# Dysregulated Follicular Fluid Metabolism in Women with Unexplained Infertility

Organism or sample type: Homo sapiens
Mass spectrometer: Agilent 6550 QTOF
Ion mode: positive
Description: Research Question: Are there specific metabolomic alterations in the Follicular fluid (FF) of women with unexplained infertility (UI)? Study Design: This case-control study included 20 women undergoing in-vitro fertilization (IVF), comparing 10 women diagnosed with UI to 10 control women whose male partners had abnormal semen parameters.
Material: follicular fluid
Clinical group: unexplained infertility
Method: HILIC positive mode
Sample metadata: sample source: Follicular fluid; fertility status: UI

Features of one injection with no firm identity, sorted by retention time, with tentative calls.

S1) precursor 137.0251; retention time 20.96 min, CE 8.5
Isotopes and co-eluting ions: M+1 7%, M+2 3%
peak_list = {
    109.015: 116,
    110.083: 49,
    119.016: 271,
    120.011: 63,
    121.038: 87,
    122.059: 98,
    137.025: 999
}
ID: Ion formula probably C4H9O3S+.

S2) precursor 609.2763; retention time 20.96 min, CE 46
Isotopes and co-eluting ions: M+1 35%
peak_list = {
    102.088: 37,
    111.042: (50, "C6H7O2+"),
    112.896: 91,
    120.080: (57, "C8H10N+"),
    122.070: 75,
    123.115: (46, "C9H15+"),
    137.056: 46,
    143.078: 36,
    148.076: 48,
    160.073: 51,
    174.089: (778, "C11H12NO+"),
    190.083: 78,
    192.074: 67,
    192.100: (135, "C11H14NO2+"),
    195.063: (999, "C10H11O4+"),
    199.083: 69,
    204.102: 52,
    224.125: 44,
    227.115: (48, "C14H15N2O+"),
    236.127: 53,
    252.044: 44,
    252.126: 37,
    253.129: 48,
    255.083: 48,
    276.137: 67,
    281.045: 39,
    282.276: 89,
    313.208: (49, "C16H29N2O4+"),
    327.074: 124,
    365.186: (90, "C27H25O+"),
    368.176: 37,
    383.135: 37,
    384.137: 39,
    395.191: 90,
    397.206: 66,
    439.199: 45
}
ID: Likely Reserpine, COC(=O)C1C2CC3c4[nH]c5cc(OC)ccc5c4CCN3CC2CC(OC(=O)c2cc(OC)c(OC)c(OC)c2)C1OC (C33H40N2O9, [M+H]+).
Ranked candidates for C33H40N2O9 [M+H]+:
- Reserpine, COC(=O)C1C2CC3c4[nH]c5cc(OC)ccc5c4CCN3CC2CC(OC(=O)c2cc(OC)c(OC)c(OC)c2)C1OC (0.71)
- Methoserpidine, COC(=O)C1C2CC3c4[nH]c5ccc(OC)cc5c4CCN3CC2CC(OC(=O)c2cc(OC)c(OC)c(OC)c2)C1OC (0.23)
- other (0.06)

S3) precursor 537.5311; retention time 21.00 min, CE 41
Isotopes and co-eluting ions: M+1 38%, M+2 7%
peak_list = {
    281.293: 130,
    282.277: (999, "C18H36NO+"),
    283.281: 89
}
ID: [M+H]+ of C34H68N2O2; a weak lead is N-[2-(hexadecanoylamino)ethyl]hexadecanamide, CCCCCCCCCCCCCCCC(=O)NCCNC(=O)CCCCCCCCCCCCCCC or something close to it. Class: Fatty Acyls.
Ranked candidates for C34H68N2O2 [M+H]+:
- N-[2-(hexadecanoylamino)ethyl]hexadecanamide, CCCCCCCCCCCCCCCC(=O)NCCNC(=O)CCCCCCCCCCCCCCC (0.67)
- other (0.33)

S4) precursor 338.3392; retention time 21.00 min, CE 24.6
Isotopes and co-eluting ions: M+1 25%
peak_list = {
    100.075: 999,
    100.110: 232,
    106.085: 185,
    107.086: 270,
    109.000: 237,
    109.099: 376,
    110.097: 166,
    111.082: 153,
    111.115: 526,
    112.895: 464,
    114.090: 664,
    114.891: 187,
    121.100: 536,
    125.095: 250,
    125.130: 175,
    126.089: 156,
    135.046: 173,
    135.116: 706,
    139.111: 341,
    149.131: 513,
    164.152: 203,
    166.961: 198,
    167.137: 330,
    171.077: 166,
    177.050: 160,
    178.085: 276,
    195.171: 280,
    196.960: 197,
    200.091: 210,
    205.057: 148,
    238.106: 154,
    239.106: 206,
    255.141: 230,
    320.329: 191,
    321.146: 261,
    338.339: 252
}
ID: Composition C22H44NO+; not identified further.

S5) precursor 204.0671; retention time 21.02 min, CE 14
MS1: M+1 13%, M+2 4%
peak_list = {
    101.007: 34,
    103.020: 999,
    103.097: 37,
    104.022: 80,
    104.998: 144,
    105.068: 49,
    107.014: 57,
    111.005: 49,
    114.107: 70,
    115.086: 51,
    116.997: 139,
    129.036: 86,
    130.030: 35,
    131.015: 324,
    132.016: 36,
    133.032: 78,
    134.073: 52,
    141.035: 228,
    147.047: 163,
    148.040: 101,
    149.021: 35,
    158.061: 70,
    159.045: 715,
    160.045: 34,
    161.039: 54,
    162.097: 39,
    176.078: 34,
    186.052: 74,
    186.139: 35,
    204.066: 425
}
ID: Neutral losses: CH3NO to 159.045.

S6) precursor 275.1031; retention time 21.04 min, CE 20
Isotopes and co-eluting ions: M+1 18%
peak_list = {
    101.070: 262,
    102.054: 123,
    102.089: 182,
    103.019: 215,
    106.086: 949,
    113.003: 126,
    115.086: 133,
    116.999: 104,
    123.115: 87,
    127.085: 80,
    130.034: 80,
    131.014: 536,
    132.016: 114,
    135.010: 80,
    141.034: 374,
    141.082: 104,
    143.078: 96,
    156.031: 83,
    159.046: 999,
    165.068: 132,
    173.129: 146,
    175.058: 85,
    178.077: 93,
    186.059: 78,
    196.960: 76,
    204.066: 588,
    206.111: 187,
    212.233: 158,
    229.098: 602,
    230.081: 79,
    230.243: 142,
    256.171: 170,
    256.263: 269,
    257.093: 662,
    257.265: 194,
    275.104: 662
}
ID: Fragments with one fitting formula: 102.054 C4H8NO2+, 101.070 C4H9N2O+.

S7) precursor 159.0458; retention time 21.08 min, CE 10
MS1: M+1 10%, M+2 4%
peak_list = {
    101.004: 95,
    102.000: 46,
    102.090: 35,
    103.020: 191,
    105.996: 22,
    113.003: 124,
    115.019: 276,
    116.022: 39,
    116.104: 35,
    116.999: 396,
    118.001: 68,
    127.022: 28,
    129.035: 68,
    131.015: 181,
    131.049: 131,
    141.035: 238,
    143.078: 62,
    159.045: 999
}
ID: Neutral losses: H2O to 141.035, C2H4 to 131.015, C3H6 to 116.999, C2H6O to 113.003.

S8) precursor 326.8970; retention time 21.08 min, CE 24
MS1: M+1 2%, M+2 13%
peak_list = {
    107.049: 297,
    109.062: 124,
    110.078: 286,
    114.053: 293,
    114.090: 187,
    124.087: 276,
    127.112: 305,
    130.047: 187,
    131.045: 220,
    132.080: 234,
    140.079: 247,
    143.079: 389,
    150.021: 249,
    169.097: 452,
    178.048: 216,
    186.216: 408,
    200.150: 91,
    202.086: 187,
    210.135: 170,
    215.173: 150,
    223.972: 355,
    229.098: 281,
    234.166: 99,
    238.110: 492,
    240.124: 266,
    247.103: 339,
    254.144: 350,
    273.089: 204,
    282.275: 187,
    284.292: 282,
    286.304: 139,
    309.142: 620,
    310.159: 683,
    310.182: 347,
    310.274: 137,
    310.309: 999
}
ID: Fragments with one fitting formula: 114.090 C6H12NO+.

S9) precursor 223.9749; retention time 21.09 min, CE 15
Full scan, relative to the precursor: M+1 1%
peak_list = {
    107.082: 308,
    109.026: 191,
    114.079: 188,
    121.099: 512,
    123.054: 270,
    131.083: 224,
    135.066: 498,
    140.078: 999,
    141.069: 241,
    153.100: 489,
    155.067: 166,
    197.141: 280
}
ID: Unknown.

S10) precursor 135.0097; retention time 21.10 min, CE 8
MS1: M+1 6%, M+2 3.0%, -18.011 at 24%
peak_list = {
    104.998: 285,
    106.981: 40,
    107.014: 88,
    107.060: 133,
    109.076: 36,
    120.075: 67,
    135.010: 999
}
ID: Neutral losses: CO to 107.014, CH2O to 104.998.

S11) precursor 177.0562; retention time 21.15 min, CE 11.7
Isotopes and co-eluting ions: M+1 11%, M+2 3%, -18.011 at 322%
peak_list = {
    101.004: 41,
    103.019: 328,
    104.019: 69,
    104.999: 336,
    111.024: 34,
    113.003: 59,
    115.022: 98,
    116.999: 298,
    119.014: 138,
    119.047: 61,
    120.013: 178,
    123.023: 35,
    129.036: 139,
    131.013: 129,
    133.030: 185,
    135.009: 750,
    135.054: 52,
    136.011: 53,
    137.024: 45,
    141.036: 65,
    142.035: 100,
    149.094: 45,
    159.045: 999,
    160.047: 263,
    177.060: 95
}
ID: Likely aluminium adduct ion: AlC5H12NO4+.

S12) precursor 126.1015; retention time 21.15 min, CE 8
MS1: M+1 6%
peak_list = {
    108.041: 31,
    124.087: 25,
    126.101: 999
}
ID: Composition C6H12N3+; not identified further. A better scan would help confirm this.

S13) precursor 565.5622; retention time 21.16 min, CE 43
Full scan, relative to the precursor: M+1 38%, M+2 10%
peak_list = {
    133.082: 34,
    281.291: 70,
    282.276: (999, "C18H36NO+"),
    283.280: 35,
    287.894: 48,
    309.324: (154, "C20H41N2+"),
    310.307: (940, "C20H40NO+"),
    311.314: 75
}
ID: [M+H]+ of C36H72N2O2; probably N-[2-(hexadecanoylamino)ethyl]octadecanamide, CCCCCCCCCCCCCCCCCC(=O)NCCNC(=O)CCCCCCCCCCCCCCC or a near isomer.
Ranked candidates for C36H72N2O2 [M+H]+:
- N-[2-(hexadecanoylamino)ethyl]octadecanamide, CCCCCCCCCCCCCCCCCC(=O)NCCNC(=O)CCCCCCCCCCCCCCC (0.71)
- other (0.29)

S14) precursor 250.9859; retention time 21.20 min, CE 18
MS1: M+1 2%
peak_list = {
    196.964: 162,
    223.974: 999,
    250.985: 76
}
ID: Likely inorganic or metal-containing ion. A better scan would help confirm this.

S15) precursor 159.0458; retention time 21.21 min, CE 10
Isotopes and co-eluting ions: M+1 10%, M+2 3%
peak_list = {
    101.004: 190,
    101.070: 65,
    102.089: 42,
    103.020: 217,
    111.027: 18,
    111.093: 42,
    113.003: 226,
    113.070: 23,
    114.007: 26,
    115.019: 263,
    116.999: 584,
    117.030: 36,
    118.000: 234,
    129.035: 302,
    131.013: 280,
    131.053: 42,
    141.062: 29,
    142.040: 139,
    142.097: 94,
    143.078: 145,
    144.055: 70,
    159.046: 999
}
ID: Neutral losses: C2H4 to 131.013, CH2O to 129.035, C3H6 to 116.999, C2H6O to 113.003.
